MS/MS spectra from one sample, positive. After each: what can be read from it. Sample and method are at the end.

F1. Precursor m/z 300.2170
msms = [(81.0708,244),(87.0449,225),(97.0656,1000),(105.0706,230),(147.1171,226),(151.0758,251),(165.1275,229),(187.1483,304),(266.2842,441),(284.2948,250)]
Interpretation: Best ion formula, uncertain: C16H30NO4+. RT 600 s.
Annotated peaks: m/z 81.0708 C6H9+ | m/z 87.0449 C4H7O2+ | m/z 97.0656 C6H9O+ | m/z 105.0706 C8H9+ | m/z 147.1171 C11H15+ | m/z 151.0758 C9H11O2+ | m/z 165.1275 C11H17O+ | m/z 187.1483 C14H19+

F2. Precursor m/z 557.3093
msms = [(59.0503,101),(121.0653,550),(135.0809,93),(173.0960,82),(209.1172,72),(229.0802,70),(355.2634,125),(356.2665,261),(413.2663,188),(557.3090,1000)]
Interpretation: Ion C30H46NaO8+, likely [M+Na]+ of C30H46O8; structure open. Another ion of the same compound would help confirm this. RT 632 s.
Annotated peaks: m/z 59.0503 C3H7O+ | m/z 121.0653 C8H9O+ | m/z 135.0809 C9H11O+ | m/z 173.0960 C12H13O+ | m/z 209.1172 C12H17O3+ | m/z 413.2663 C24H38NaO4+ | m/z 557.3090 precursor

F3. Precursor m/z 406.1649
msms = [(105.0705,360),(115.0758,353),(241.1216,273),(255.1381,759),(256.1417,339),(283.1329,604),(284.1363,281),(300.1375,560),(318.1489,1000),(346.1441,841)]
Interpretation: Mass differences fit C2H4O2 to 346.1441. Low-mass fragments fit 115.0758 C6H11O2+, 105.0705 C8H9+. RT 624 s.

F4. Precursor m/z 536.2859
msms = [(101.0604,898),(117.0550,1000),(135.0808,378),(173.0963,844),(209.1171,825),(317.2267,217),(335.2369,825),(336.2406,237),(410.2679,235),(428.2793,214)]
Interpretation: Ranked ion formulas (unconfirmed): C28H42NO9+ (score 0.75, explains 90%). If C28H42NO9+: fragment formulas: 428.2793 C26H38NO4+, 335.2369 C24H31O+, 209.1171 C12H17O3+, 173.0963 C12H13O+, 135.0808 C9H11O+, 117.0550 C5H9O3+, 101.0604 C5H9O2+. RT 624 s.

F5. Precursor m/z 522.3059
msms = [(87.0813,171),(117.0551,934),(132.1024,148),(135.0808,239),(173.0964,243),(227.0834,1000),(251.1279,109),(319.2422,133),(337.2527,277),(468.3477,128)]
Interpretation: Best ion formula, uncertain: C28H44NO8+. Another ion of the same compound would help confirm this. RT 656 s.
Annotated peaks: m/z 87.0813 C5H11O+ | m/z 117.0551 C5H9O3+ | m/z 135.0808 C9H11O+ | m/z 173.0964 C12H13O+ | m/z 251.1279 C14H19O4+ | m/z 337.2527 C24H33O+

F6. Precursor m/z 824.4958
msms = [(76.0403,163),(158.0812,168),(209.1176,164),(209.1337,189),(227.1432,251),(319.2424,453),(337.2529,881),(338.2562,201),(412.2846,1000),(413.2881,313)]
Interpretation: Low-mass fragments fit 76.0403 C2H6NO2+. RT 674 s.

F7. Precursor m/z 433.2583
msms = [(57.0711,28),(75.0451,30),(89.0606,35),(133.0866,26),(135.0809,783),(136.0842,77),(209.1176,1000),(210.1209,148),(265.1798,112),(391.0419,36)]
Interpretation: [M+H]+ of C25H36O6; best candidate, uncertain: CCCCOCC(O)COc1ccc(C(C)(C)c2ccc(OCC(O)CO)cc2)cc1. RT 641 s.
Annotated peaks: m/z 135.0809 C9H11O+ | m/z 209.1176 C12H17O3+ | m/z 265.1798 C16H25O3+
Candidates for C25H36O6 [M+H]+, with the chance of each: CCCCOCC(O)COc1ccc(C(C)(C)c2ccc(OCC(O)CO)cc2)cc1, p=51% | CC(C)COCC(O)COc1ccc(C(C)(C)c2ccc(OCC(O)CO)cc2)cc1 (in silico), p=3% | something else, p=46%

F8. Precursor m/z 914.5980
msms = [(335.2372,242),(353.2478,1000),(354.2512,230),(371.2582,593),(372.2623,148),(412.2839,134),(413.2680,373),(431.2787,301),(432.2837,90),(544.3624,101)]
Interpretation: Ion C52H84NO12+, likely [M+NH4]+ of C52H80O12; structure open. RT 613 s.
Annotated peaks: m/z 335.2372 C24H31O+ | m/z 353.2478 C24H33O2+ | m/z 371.2582 C24H35O3+ | m/z 412.2839 C26H38NO3+ | m/z 413.2680 C26H37O4+ | m/z 431.2787 C26H39O5+
Candidates, with the chance of each: CC(=O)OC1CC2C(CCC3CC4(CCC32C)OOC2(CCC3(C)C(CCC5C3CC(OC(C)=O)C3(C)C(C(C)CCC(=O)O)CCC53)C2)OO4)C2CCC(C(C)CCC(=O)O)C12C as [M+NH4]+, p=29% | COC1CC2CCC(C)C(OC)(CC(=O)N3CCCCC3C(=O)OC(C(C)CC3CCC(O)C(OC)C3)CC(=O)C(C)C=C(C)C(O)C(OC)C(=O)C(C)CC(C)C=CC=CC=C1C)O2 as [M+H]+, p=7% | COC1CC2CCC(C)C(OC)(CC(=O)N3CCCCC3C(=O)OC(C(C)CC3CCC(O)C(OC)C3)CC(=O)C(C)=CC(C)C(O)C(OC)C(=O)C(C)CC(C)C=CC=CC=C1C)O2 as [M+H]+, p=3% | COC1CC2CCC(C)C(O)(O2)C(C)C(=O)N2CCCCC2C(=O)OC(C(C)CC2CCC(O)C(OC)C2)CC(=O)C(C)C=C(C)C(O)C(OC)C(=O)C(C)CC(C)C=CC=CC=C1C as [M+H]+, p=3% | something else, p=58%

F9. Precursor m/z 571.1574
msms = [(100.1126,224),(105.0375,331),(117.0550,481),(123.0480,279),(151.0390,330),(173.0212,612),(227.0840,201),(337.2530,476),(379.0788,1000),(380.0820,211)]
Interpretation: Low-mass fragments fit 117.0550 C5H9O3+, 100.1126 C6H14N+. RT 656 s.

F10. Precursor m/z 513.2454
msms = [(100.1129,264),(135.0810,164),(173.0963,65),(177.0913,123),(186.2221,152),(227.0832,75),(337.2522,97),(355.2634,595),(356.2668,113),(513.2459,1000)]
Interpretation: Best ion formula, uncertain: C27H38NaO8+. This scan alone may not settle the call. RT 635 s.
Annotated peaks: m/z 135.0810 C9H11O+ | m/z 173.0963 C12H13O+ | m/z 177.0913 C11H13O2+ | m/z 513.2459 precursor

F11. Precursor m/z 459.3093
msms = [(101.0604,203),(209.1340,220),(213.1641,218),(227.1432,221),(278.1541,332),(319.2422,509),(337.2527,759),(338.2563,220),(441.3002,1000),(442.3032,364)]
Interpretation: [M+H-2H2O]+ of C28H46O7; a weak lead is CCOC(=O)COC(=O)CCC(C)C1CCC2C3C(O)CC4CC(O)CCC4(C)C3CC(O)C12C or something close to it. RT 618 s.
Annotated peaks: m/z 101.0604 C5H9O2+ | m/z 209.1340 C16H17+ | m/z 213.1641 C16H21+ | m/z 227.1432 C16H19O+ | m/z 337.2527 C24H33O+ | m/z 441.3002 C28H41O4+
Candidates for C28H46O7 [M+H-2H2O]+, with the chance of each: CCOC(=O)COC(=O)CCC(C)C1CCC2C3C(O)CC4CC(O)CCC4(C)C3CC(O)C12C, p=29% | something else, p=71%

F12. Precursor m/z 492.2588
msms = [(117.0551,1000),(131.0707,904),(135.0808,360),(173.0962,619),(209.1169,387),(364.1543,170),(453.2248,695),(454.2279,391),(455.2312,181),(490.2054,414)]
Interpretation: Best ion formula, uncertain: C26H38NO8+. RT 632 s.
Annotated peaks: m/z 117.0551 C5H9O3+ | m/z 131.0707 C6H11O3+ | m/z 135.0808 C9H11O+ | m/z 173.0962 C12H13O+ | m/z 209.1169 C12H17O3+ | m/z 364.1543 C19H24O7+•
Candidates for C26H34O8 [M+NH4]+, with the chance of each: Methylprednisolone hemisuccinate, CC1CC2C(C(O)CC3(C)C2CCC3(O)C(=O)COC(=O)CCC(=O)O)C2(C)C=CC(=O)C=C12, p=25% | CC1=CC(=O)C=C2CCC3C(C(O)CC4(C)C3CCC4(O)C(=O)COC(=O)CCC(=O)O)C12C, p=4% | something else, p=71%

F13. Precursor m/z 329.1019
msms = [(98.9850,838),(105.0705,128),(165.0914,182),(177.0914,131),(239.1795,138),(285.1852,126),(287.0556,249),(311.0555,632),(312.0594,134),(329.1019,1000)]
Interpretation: Mass differences fit C3H6 to 287.0556. Low-mass fragments fit 105.0705 C8H9+. RT 662 s.

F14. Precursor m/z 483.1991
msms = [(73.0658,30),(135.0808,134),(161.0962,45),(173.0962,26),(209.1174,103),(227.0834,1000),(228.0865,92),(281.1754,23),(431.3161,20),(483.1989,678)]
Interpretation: [M+Na]+ of C25H32O8; a weak lead is CC(=O)OCC(O)COc1ccc(C(C)(C)c2ccc(OCC(O)COC(C)=O)cc2)cc1 or something close to it. Another ion of the same compound would help confirm this. RT 641 s.
Annotated peaks: m/z 135.0808 C9H11O+ | m/z 161.0962 C11H13O+ | m/z 209.1174 C12H17O3+ | m/z 483.1989 precursor

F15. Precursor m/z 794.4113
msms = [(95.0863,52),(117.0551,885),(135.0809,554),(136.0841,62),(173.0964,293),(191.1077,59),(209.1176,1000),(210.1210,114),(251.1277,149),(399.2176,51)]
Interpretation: Ion C44H60NO12+, likely [M+NH4]+ of C44H56O12; structure open. RT 626 s.
Annotated peaks: m/z 95.0863 C7H11+ | m/z 117.0551 C5H9O3+ | m/z 135.0809 C9H11O+ | m/z 173.0964 C12H13O+ | m/z 191.1077 C12H15O2+ | m/z 209.1176 C12H17O3+ | m/z 251.1277 C14H19O4+ | m/z 399.2176 C24H31O5+
Candidates for C44H56O12 [M+NH4]+, with the chance of each: CC(=O)OCC(O)COc1ccc(C(C)(C)c2ccc(OCC(O)COc3ccc(C(C)(C)c4ccc(OCC(O)COCC(O)CO)cc4)cc3)cc2)cc1 (in silico), p=12% | something else, p=88%

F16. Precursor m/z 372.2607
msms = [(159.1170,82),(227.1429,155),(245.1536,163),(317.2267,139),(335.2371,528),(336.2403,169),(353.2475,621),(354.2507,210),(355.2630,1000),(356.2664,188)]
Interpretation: Composition C24H35O3+; not identified further. The selected precursor is its M+1 isotope peak. RT 611 s.

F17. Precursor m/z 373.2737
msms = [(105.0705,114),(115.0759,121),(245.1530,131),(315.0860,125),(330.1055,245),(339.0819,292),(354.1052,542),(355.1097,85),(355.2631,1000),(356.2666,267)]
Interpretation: Composition C24H37O3+; not identified further. Some main peaks are unassigned, so the spectrum may be mixed. RT 666 s.

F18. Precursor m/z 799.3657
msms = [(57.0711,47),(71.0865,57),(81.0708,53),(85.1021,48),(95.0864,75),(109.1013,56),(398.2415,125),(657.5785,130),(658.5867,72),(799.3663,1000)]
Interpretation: Ion C44H56NaO12+, likely [M+Na]+ of C44H56O12; structure open. Another ion of the same compound would help confirm this. RT 660 s.
Annotated peaks: m/z 71.0865 C5H11+ | m/z 81.0708 C6H9+ | m/z 85.1021 C6H13+ | m/z 95.0864 C7H11+ | m/z 109.1013 C8H13+ | m/z 799.3663 precursor

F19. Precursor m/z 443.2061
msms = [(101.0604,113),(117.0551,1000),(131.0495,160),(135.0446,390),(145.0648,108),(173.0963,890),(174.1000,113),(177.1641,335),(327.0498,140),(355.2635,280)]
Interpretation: Best ion formula, uncertain: C25H31O7+. RT 640 s.
Annotated peaks: m/z 101.0604 C5H9O2+ | m/z 117.0551 C5H9O3+ | m/z 131.0495 C9H7O+ | m/z 135.0446 C8H7O2+ | m/z 145.0648 C10H9O+ | m/z 173.0963 C12H13O+ | m/z 177.1641 C13H21+

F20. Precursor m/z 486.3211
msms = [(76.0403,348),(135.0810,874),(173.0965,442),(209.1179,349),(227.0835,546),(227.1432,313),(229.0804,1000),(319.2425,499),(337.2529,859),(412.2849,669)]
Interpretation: Best ion formula, uncertain: C29H44NO5+. RT 616 s.
Annotated peaks: m/z 76.0403 C2H6NO2+ | m/z 135.0810 C9H11O+ | m/z 173.0965 C12H13O+ | m/z 209.1179 C12H17O3+ | m/z 227.1432 C16H19O+ | m/z 319.2425 C24H31+ | m/z 337.2529 C24H33O+ | m/z 412.2849 C26H38NO3+

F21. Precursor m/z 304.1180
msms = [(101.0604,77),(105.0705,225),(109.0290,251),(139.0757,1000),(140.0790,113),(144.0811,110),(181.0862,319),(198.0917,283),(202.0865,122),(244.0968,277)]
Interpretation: Best ion formula, uncertain: C16H18NO5+. RT 598 s.
Annotated peaks: m/z 101.0604 C5H9O2+ | m/z 105.0705 C8H9+ | m/z 109.0290 C6H5O2+ | m/z 139.0757 C8H11O2+ | m/z 144.0811 C10H10N+ | m/z 181.0862 C10H13O3+ | m/z 198.0917 C13H12NO+ | m/z 202.0865 C12H12NO2+ | m/z 244.0968 C14H14NO3+

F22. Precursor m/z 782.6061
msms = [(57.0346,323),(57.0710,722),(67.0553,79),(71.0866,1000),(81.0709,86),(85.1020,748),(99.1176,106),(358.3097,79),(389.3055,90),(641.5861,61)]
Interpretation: Best ion formula, uncertain: C45H85NO7P+. Class: Glycerophospholipids. RT 663 s.
Annotated peaks: m/z 57.0346 C3H5O+ | m/z 57.0710 C4H9+ | m/z 67.0553 C5H7+ | m/z 71.0866 C5H11+ | m/z 81.0709 C6H9+ | m/z 85.1020 C6H13+ | m/z 99.1176 C7H15+ | m/z 358.3097 C24H40NO+ | m/z 389.3055 C25H41O3+ | m/z 641.5861 C43H77O3+

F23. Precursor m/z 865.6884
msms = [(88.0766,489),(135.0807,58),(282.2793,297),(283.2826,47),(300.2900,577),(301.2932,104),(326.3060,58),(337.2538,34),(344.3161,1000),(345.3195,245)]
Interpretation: Low-mass fragments fit 135.0807 C9H11O+, 88.0766 C4H10NO+. RT 658 s.

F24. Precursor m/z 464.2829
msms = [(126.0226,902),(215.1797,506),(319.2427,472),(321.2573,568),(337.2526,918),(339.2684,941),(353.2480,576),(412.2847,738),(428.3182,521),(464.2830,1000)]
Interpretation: [M+H-2H2O]+ of C26H45NO6S; best candidate, uncertain: Taurodeoxycholic acid, CC(CCC(=O)NCCS(=O)(=O)O)C1CCC2C3CCC4CC(O)CCC4(C)C3CC(O)C12C. RT 606 s.
Annotated peaks: m/z 126.0226 C2H8NO3S+ | m/z 215.1797 C16H23+ | m/z 319.2427 C24H31+ | m/z 321.2573 C24H33+ | m/z 337.2526 C24H33O+ | m/z 339.2684 C24H35O+ | m/z 353.2480 C24H33O2+ | m/z 412.2847 C26H38NO3+ | m/z 464.2830 precursor
Candidates, with the chance of each: Taurodeoxycholic acid, CC(CCC(=O)NCCS(=O)(=O)O)C1CCC2C3CCC4CC(O)CCC4(C)C3CC(O)C12C as [M+H-2H2O]+, p=61% | CC(CCC(=O)NCCS(=O)(=O)O)C1CCC2C3CCC4CC(=O)CCC4(C)C3CCC12C as [M+H-H2O]+ (in silico), p=3% | something else, p=36%

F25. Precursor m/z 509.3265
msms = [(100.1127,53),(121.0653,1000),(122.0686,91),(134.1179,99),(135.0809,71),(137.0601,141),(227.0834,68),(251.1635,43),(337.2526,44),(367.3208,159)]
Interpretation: Low-mass fragments fit 135.0809 C9H11O+, 134.1179 C6H16NO2+, 121.0653 C8H9O+, 100.1127 C6H14N+. RT 669 s.

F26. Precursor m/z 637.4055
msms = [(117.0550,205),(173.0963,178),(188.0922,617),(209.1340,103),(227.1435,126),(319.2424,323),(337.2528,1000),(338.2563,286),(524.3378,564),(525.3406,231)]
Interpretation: Ion C34H57N2O9+, likely [M+H]+ of C34H56N2O9; structure open. RT 661 s.
Annotated peaks: m/z 117.0550 C5H9O3+ | m/z 173.0963 C12H13O+ | m/z 188.0922 C8H14NO4+ | m/z 209.1340 C16H17+ | m/z 227.1435 C16H19O+ | m/z 319.2424 C24H31+ | m/z 337.2528 C24H33O+ | m/z 524.3378 C32H46NO5+
Candidates for C34H56N2O9 [M+H]+, with the chance of each: CCC(C)C(NC(=O)C(CC(=O)O)NC(=O)CCC(C)C1CCC2C3C(O)CC4CC(O)CCC4(C)C3CC(O)C12C)C(=O)O (in silico), p=5% | CCC(C)C(NC(=O)CCC(C)C1CCC2C3C(O)CC4CC(O)CCC4(C)C3CC(O)C12C)C(=O)NC(CC(=O)O)C(=O)O (in silico), p=5% | something else, p=90%

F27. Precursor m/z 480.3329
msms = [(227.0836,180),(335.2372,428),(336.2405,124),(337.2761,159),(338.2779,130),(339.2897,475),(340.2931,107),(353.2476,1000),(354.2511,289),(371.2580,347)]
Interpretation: No annotation. RT 674 s.

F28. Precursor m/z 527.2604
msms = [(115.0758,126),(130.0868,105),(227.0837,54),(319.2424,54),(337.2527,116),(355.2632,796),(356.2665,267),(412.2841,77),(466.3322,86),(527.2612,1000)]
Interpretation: Best ion formula, uncertain: C28H40NaO8+. RT 619 s.
Annotated peaks: m/z 115.0758 C6H11O2+ | m/z 319.2424 C24H31+ | m/z 527.2612 precursor

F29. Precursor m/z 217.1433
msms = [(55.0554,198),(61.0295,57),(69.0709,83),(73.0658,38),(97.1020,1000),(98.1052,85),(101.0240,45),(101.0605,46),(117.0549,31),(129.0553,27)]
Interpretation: Ion C11H21O4+, likely [M+H]+ of C11H20O4; structure open. RT 623 s.
Annotated peaks: m/z 55.0554 C4H7+ | m/z 61.0295 C2H5O2+ | m/z 69.0709 C5H9+ | m/z 97.1020 C7H13+ | m/z 101.0240 C4H5O3+ | m/z 101.0605 C5H9O2+

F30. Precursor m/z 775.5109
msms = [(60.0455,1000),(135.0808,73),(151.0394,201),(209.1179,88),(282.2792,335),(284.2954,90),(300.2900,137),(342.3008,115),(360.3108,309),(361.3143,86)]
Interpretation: Low-mass fragments fit 135.0808 C9H11O+. RT 637 s.

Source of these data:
Source: Fusarium fujikuroi
Instrument: Q Exactive
Study design: Fusarium fujikuroi was grown in high- or low-nitrogen ICI medium, with or without conditioned medium from Ralstonia solanacearum GMI1000 or its ralsolamycin-deficient ΔrmyA mutant. The study asks how the bacterial lipopeptide ralsolamycin changes fungal secondary metabolite production.
Run details: material: culture extract; medium: low-nitrogen ICI medium (6 mM NH4NO3); treatment: conditioned medium of R. solanacearum GMI1000 (ralsolamycin producer)
Data set: Fusarium
Repository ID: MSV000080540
